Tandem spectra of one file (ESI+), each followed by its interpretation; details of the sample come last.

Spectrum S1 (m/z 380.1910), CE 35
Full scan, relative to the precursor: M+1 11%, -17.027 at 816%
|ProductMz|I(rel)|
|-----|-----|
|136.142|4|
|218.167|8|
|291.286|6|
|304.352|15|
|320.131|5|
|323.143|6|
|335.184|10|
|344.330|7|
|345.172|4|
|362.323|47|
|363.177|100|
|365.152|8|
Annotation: Best ion formula, uncertain: C16H30NO9+. This spectrum alone may not be enough to confirm it. Some main peaks are unassigned, so the spectrum may be mixed. Retention time: 2409 s.

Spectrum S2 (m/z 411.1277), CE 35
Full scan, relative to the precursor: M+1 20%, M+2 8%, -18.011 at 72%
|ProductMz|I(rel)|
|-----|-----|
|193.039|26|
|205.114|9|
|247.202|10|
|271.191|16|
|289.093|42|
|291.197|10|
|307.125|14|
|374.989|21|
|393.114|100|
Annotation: No formula scored well. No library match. Retention time: 2570 s.

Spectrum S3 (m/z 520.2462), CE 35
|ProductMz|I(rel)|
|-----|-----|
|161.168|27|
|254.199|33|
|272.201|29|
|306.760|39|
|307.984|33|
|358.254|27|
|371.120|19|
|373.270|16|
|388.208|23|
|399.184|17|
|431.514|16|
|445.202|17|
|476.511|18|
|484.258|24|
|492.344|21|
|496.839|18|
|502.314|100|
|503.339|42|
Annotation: No formula scored well. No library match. The spectrum may be mixed. Retention time: 2259 s.

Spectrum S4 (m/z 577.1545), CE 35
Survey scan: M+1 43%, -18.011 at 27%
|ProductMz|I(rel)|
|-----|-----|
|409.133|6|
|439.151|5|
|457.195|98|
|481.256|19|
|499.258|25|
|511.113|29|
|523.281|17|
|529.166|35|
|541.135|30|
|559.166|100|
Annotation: Best ion formula, uncertain: C27H29O14+. This ion alone may not settle the call. Some main peaks are unassigned, so the spectrum may be mixed. Retention time: 2209 s.

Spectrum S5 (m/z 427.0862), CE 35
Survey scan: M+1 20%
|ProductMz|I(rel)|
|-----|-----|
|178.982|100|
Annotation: Reads as inorganic or metal-containing ion. Retention time: 2363 s.

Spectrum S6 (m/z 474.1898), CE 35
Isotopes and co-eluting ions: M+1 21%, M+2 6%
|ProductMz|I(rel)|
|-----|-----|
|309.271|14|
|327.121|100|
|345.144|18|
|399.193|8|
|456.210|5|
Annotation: Tentative formulas, best first: C20H32N3O8S+ (score 0.24, explains 66%). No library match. Retention time: 2650 s.

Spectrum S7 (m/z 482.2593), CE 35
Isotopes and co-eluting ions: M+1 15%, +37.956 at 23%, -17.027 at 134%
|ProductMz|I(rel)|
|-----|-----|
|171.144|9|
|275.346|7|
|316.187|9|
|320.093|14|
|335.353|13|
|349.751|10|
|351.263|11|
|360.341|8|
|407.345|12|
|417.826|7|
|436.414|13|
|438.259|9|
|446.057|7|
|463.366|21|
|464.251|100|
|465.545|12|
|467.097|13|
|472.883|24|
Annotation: Tentative formulas, best first: C21H40NO11+ (score 0.38, explains 23%). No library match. Retention time: 2491 s.

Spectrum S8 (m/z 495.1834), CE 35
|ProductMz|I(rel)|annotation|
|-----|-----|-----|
|175.000|11|C7H4NaO4+|
|229.191|26||
|247.046|100|C9H11O8+|
|258.982|11||
|319.176|32|C15H27O7+|
|332.239|7||
|355.170|10||
|362.361|15||
|363.281|22||
|409.402|11||
|416.263|14||
|419.198|14||
|448.519|14||
|451.161|14||
|458.300|18||
|459.199|14||
|476.352|43||
|477.172|93|C22H30NaO10+ loss of H2O|
Annotation: Best ion formula, uncertain: C22H32NaO11+. The spectrum may be mixed. Retention time: 2460 s.

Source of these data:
Listed for the study as a whole: Petroselinum crispum, blank sample
Mass spectrometer: LTQ-FT (Thermo Fisher Scientific)
Run details: tissue: shoot; cultivar: Paramount; treatment: cultivation shelf grown; organism: Petroselinum crispum
Study: LC-MS analysis of parsley
